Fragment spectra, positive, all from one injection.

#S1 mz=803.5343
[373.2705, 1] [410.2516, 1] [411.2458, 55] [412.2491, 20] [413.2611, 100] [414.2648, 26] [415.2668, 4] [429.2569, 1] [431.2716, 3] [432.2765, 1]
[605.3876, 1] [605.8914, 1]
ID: Best ion formula, uncertain: C48H76NaO8+. A better scan would help confirm this. Much of the strong signal is not assigned to this ion. RT = 340 s

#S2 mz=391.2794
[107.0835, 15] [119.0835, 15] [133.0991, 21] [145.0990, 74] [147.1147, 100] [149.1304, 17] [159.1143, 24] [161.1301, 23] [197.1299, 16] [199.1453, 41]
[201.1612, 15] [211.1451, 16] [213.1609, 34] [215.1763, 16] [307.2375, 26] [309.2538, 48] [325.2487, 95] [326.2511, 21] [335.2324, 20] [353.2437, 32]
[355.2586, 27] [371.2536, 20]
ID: Losses from the precursor: 2 H2O to 355.2586. Ranked ion formulas (unconfirmed): C19H39N2O6+, score 0.22. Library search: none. RT = 341 s

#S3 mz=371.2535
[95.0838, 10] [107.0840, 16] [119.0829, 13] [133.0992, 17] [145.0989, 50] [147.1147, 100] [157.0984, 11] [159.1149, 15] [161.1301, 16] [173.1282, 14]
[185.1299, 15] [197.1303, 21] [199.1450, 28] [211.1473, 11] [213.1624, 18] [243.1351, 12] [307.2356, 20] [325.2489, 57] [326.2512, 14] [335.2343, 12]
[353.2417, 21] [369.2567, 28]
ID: Losses from the precursor: H2O to 353.2417, 2 H2O to 335.2343, CH2O2 to 325.2489, CH2O2 + H2O to 307.2356. Ranked ion formulas (unconfirmed): C19H35N2O5+, score 0.73. Top candidate: [M+H]+ of C19H34N2O5. Under C19H35N2O5+: assigned ions: 353.2417 C19H33N2O4+, 335.2343 C19H31N2O3+, 325.2489 C18H33N2O3+, 243.1351 C11H19N2O4+, 211.1473 C16H19+, 199.1450 C10H19N2O2+, 197.1303 C10H17N2O2+, 185.1299 C9H17N2O2+, 173.1282 C8H17N2O2+, 161.1301 C7H17N2O2+, 159.1149 C7H15N2O2+, 157.0984 C7H13N2O2+, 147.1147 C6H15N2O2+, 145.0989 C6H13N2O2+, 133.0992 C5H13N2O2+, 119.0829 C4H11N2O2+, 107.0840 C8H11+. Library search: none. RT = 341 s

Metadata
Sample origin: Homo sapiens
MS platform: impact
Clinical group: healthy
Extract: methanol-water (1:1)
Method: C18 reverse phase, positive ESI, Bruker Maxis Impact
Material: feces
Project: SEED Grants - - Fecal
Repository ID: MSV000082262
